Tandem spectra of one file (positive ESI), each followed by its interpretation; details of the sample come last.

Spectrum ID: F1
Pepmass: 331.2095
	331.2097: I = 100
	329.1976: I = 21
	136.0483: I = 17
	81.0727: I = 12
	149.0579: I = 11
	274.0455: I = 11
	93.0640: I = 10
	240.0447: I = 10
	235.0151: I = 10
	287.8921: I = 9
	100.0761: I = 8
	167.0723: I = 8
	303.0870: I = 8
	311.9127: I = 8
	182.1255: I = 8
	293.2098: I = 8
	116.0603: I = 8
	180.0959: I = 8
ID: Low-mass fragments fit 100.0761 C5H10NO+. Retention time: 3.2 min.

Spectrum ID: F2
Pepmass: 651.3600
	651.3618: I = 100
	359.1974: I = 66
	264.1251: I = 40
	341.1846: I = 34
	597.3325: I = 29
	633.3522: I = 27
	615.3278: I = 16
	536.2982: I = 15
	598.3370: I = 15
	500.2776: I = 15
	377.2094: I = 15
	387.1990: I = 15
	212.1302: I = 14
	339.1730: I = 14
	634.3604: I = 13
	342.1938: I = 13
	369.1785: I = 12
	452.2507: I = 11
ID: C32H51N4O10+; most likely C32H50N4O10 as [M+H]+. No structure assigned. This scan alone may not settle the call. Estimated probability 0.87. Retention time: 3.2 min.
Peaks:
- m/z 651.3618 C32H51N4O10+ (precursor)
- m/z 598.3370 C32H46N4O7+•
- m/z 452.2507 C23H36N2O7+•
- m/z 369.1785 C21H25N2O4+
- m/z 359.1974 C20H27N2O4+
- m/z 342.1938 C20H26N2O3+•
- m/z 341.1846 C20H25N2O3+
- m/z 339.1730 C25H23O+
- m/z 264.1251 C17H16N2O+•
- m/z 212.1302 C14H16N2+•
Chance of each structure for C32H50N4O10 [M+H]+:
- CC(C)CC(NC(=O)C(Cc1ccccc1)NCC(=O)C(O)C(O)C(O)CO)C(=O)NC(CC(C)C)C(=O)N1CCCC1C(=O)O (in silico) 0.14
- other 0.86

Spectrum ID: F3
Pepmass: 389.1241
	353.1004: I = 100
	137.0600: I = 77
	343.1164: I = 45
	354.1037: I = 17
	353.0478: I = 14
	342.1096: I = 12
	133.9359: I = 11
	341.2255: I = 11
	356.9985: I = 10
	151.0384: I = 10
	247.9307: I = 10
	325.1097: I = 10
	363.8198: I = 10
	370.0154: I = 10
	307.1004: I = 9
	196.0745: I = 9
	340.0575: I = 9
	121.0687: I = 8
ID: Best ion formula, uncertain: C20H21O8+. Estimated probability 0.79. Retention time: 3.2 min.
Peaks:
- m/z 353.1004 C20H17O6+ loss of 2 H2O
- m/z 343.1164 C19H19O6+ loss of CH2O2
- m/z 342.1096 C19H18O6+•
- m/z 151.0384 C8H7O3+
- m/z 137.0600 C8H9O2+
Chance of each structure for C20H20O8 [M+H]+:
- Naphthgeranine D, CC1(C)OC2=C(C(=O)c3cc(O)cc(O)c3C2=O)C2C=C(CO)C(O)C(O)C21 0.14
- other 0.86

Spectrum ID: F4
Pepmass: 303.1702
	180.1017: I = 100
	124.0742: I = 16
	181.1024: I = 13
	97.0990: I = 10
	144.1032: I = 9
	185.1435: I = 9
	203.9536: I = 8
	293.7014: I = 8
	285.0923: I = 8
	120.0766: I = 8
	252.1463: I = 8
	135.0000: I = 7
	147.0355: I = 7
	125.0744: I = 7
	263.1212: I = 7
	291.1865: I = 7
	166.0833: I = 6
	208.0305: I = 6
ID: Best ion formula, uncertain: C17H23N2O3+. Estimated probability 0.62. Retention time: 3.2 min.
Peaks:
- m/z 180.1017 C10H14NO2+

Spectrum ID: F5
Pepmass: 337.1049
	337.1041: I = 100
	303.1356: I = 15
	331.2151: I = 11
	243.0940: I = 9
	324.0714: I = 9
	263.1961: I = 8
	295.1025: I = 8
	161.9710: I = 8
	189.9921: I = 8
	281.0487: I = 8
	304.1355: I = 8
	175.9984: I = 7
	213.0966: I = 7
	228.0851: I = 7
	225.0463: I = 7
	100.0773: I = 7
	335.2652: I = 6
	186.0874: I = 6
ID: Best ion formula, uncertain: C18H18NaO5+. This ion alone may not settle the call. Retention time: 3.3 min.

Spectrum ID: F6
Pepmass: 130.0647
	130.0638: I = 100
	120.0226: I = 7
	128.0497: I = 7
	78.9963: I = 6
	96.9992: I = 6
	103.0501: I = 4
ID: Best ion formula, uncertain: C9H8N+. This scan alone may not settle the call. Retention time: 3.3 min.

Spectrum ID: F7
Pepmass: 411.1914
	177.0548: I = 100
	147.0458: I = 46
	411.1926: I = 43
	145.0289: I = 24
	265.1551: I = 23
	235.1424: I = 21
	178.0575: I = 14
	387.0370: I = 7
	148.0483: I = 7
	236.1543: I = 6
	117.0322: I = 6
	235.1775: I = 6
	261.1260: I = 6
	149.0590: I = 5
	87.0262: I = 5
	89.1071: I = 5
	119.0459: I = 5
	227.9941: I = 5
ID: Tentatively COc1cc(C=CC(=O)NCCCCNC(=O)C=Cc2ccc(O)cc2)ccc1O (C23H26N2O5, [M+H]+). Class: Cinnamic acids and derivatives. Estimated probability 0.70. Retention time: 3.4 min.
Peaks:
- m/z 411.1926 C23H27N2O5+ (precursor)
- m/z 265.1551 C14H21N2O3+
- m/z 261.1260 C19H17O+
- m/z 177.0548 C10H9O3+
- m/z 149.0590 C9H9O2+
- m/z 145.0289 C9H5O2+
- m/z 119.0459 C3H7N2O3+
- m/z 89.1071 C4H13N2+
Chance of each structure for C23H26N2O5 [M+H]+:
- COc1cc(C=CC(=O)NCCCCNC(=O)C=Cc2ccc(O)cc2)ccc1O 0.70
- Coumaroyl feruloylputrescine, COc1cc(C=CC(=O)N(CCCCN)C(=O)C=Cc2ccc(O)cc2)ccc1O 0.04
- other 0.26

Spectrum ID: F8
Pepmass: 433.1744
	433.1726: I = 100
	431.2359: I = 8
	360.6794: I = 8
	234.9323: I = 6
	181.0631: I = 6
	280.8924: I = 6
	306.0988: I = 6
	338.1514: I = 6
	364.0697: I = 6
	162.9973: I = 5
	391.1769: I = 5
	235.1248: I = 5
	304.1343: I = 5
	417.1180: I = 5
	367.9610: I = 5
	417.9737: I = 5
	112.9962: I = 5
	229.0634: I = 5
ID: The ion is C23H26N2NaO5+. This ion alone may not settle the call. Retention time: 3.4 min.

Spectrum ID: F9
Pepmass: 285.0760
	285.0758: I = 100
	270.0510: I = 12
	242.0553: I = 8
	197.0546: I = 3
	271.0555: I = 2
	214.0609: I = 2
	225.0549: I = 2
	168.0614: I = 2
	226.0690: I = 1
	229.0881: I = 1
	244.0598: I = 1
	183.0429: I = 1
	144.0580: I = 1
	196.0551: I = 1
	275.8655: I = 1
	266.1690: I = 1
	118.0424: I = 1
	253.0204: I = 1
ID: The ion is C16H13O5+. Retention time: 3.4 min.

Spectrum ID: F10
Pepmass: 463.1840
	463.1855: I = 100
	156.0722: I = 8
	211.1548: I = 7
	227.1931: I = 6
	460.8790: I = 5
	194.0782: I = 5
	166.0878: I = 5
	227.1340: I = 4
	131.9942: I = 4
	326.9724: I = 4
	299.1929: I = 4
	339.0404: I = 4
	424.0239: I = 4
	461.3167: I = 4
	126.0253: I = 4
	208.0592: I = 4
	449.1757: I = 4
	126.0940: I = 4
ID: The ion is C24H28N2NaO6+. This scan alone may not settle the call. Retention time: 3.4 min.

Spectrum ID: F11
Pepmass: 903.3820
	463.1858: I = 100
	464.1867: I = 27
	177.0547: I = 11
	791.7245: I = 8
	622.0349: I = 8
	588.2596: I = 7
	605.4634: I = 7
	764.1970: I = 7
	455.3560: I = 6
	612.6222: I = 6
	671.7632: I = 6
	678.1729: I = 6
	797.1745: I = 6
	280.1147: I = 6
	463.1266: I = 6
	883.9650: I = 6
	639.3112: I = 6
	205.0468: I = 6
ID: Best ion formula, uncertain: C50H48N12NaO4+. Estimated probability 0.68. Retention time: 3.5 min.
Peaks:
- m/z 280.1147 C10H14N7O3+
- m/z 177.0547 C10H9O3+

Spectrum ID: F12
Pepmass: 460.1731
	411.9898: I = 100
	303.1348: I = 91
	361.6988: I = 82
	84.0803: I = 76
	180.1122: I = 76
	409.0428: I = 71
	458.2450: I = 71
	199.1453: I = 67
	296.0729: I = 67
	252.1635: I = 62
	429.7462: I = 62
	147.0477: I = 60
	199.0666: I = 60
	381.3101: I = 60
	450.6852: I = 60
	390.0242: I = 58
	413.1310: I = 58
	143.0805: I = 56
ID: Best ion formula, uncertain: C27H26NO6+. This scan alone may not settle the call. Some main peaks are unassigned, so the spectrum may be mixed. Retention time: 3.5 min.

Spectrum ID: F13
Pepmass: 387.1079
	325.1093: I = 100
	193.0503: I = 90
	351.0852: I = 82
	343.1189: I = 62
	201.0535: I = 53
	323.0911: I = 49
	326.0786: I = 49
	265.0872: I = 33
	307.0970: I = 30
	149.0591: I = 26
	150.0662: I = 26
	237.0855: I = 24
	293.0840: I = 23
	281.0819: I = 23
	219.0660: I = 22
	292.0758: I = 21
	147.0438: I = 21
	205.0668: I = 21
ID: The ion is C20H19O8+. Retention time: 3.5 min.

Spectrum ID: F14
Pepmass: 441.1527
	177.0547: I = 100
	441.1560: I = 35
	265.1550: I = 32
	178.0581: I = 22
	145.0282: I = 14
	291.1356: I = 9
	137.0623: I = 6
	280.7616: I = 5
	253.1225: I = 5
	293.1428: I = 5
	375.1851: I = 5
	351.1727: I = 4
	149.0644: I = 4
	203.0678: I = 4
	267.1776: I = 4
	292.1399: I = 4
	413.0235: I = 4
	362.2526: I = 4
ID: Best ion formula, uncertain: C22H26NaO8+. Estimated probability 0.73. Retention time: 3.5 min.
Peaks:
- m/z 441.1560 C22H26NaO8+ (precursor)
- m/z 291.1356 C18H20NaO2+
- m/z 265.1550 C17H22NaO+
- m/z 253.1225 C17H17O2+
- m/z 203.0678 C10H12NaO3+
- m/z 177.0547 C10H9O3+
- m/z 145.0282 C9H5O2+

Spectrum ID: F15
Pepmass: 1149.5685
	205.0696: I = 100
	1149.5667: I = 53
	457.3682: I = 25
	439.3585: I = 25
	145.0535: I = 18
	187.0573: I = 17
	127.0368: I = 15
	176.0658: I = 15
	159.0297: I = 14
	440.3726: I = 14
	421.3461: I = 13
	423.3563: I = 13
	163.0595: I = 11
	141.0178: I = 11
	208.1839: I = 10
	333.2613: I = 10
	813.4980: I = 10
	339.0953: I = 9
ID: The ion is C55H89O25+. This scan alone may not settle the call. Estimated probability 0.94. Retention time: 3.5 min.
Peaks:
- m/z 1149.5667 C55H89O25+ (precursor)
- m/z 813.4980 C43H73O14+
- m/z 457.3682 C30H49O3+
- m/z 439.3585 C30H47O2+
- m/z 421.3461 C30H45O+
- m/z 205.0696 C8H13O6+
- m/z 163.0595 C6H11O5+
- m/z 141.0178 C6H5O4+

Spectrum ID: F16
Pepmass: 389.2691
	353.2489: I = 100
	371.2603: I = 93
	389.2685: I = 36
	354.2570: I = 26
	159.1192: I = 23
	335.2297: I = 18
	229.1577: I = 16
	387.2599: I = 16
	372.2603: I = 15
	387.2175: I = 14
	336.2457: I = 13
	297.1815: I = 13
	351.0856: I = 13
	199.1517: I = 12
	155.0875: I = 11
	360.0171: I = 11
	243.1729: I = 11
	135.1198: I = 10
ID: C24H37O4+; most likely C24H36O4 as [M+H]+. No structure assigned. Retention time: 3.6 min.

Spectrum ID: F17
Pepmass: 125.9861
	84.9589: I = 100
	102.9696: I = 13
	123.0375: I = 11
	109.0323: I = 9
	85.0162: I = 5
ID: Probably not a sample metabolite as such: calcium adduct ion, CaC3H4NO2+. This scan alone may not settle the call. Estimated probability 0.88. Retention time: 3.7 min.

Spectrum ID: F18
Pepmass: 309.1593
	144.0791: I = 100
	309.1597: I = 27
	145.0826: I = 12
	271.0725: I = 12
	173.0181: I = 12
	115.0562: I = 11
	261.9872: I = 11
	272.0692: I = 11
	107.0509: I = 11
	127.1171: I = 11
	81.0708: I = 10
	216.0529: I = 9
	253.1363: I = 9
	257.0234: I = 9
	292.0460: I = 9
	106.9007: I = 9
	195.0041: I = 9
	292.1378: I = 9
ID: Best ion formula, uncertain: C19H21N2O2+. Some main peaks are unassigned, so the spectrum may be mixed. Retention time: 3.8 min.

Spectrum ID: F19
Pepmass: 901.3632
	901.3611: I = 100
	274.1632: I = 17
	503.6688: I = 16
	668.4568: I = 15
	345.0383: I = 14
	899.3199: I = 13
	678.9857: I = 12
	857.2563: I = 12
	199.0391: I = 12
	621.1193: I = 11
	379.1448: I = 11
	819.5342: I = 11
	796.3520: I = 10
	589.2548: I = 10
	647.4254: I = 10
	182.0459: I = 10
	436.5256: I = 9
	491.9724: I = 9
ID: Best ion formula, uncertain: C48H54N4NaO12+. This ion alone may not settle the call. Retention time: 3.8 min.

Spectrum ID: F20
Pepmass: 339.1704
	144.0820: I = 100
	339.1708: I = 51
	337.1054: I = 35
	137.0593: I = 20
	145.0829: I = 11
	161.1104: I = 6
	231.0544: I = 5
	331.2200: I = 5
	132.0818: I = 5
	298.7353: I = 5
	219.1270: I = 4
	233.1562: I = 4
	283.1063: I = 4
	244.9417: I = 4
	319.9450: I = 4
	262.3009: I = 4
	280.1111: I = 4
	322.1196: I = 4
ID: C20H23N2O3+; most likely C20H22N2O3 as [M+H]+. No structure assigned. Retention time: 3.9 min.

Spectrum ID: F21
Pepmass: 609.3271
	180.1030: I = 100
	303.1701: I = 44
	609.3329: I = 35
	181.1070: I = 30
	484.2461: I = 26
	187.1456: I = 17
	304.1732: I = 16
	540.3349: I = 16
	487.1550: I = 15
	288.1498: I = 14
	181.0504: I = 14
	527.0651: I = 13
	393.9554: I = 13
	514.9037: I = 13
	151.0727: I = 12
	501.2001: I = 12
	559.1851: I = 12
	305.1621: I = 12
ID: Best ion formula, uncertain: C33H45N4O7+. This scan alone may not settle the call. Retention time: 3.9 min.

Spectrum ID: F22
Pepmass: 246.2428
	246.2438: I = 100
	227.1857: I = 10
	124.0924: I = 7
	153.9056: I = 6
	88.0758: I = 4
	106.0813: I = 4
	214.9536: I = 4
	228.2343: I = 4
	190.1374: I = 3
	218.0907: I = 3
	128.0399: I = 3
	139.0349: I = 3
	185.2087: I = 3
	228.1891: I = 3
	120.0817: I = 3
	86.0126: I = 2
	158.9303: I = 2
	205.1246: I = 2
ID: Best ion formula, uncertain: C14H32NO2+. Retention time: 4.0 min.

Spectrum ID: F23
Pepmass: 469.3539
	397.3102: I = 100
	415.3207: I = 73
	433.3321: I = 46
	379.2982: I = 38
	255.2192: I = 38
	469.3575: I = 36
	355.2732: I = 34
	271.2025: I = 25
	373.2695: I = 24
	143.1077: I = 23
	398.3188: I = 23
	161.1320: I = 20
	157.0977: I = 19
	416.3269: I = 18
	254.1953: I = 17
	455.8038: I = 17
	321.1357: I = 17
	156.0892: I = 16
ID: Best ion formula, uncertain: C27H49O6+. Some main peaks are unassigned, so the spectrum may be mixed. Retention time: 4.0 min.

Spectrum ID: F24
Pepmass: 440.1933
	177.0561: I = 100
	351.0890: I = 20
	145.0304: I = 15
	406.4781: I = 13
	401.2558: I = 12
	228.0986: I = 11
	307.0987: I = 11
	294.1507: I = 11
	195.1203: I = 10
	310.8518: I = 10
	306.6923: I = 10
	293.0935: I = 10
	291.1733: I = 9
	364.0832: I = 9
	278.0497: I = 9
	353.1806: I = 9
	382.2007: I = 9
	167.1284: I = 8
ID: Best ion formula, uncertain: C21H30NO9+. This scan alone may not settle the call. Estimated probability 0.52. Retention time: 4.0 min.
Peaks:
- m/z 278.0497 C9H12NO9+
- m/z 228.0986 C11H16O5+•
- m/z 177.0561 C13H7N+•

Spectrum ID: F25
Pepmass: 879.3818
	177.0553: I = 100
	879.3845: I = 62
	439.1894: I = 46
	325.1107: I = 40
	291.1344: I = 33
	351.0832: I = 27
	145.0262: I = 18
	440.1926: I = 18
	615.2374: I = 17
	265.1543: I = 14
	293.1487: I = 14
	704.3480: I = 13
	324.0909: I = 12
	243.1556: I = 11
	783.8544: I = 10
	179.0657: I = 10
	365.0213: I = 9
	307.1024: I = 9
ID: C48H55N4O12+; most likely C48H54N4O12 as [M+H]+. No structure assigned. This scan alone may not settle the call. Estimated probability 0.83. Retention time: 4.1 min.
Peaks:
- m/z 879.3845 C48H55N4O12+ (precursor)
- m/z 704.3480 C46H46N3O4+
- m/z 615.2374 C39H35O7+
- m/z 351.0832 C15H15N2O8+
- m/z 324.0909 C11H18NO10+
- m/z 293.1487 C15H21N2O4+
- m/z 291.1344 C15H19N2O4+
- m/z 265.1543 C14H21N2O3+
- m/z 179.0657 C5H11N2O5+

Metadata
Sample origin: Homo sapiens
MS platform: impact
Preparation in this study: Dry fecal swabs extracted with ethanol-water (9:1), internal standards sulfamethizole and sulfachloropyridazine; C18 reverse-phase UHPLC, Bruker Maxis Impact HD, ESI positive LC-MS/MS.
Clinical group: healthy
Method: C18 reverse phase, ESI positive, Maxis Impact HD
Time: day 0
Material: feces
Extract: ethanol-water (9:1)
Study: Malawi Legume Study
Keywords: Stool, metabolomics
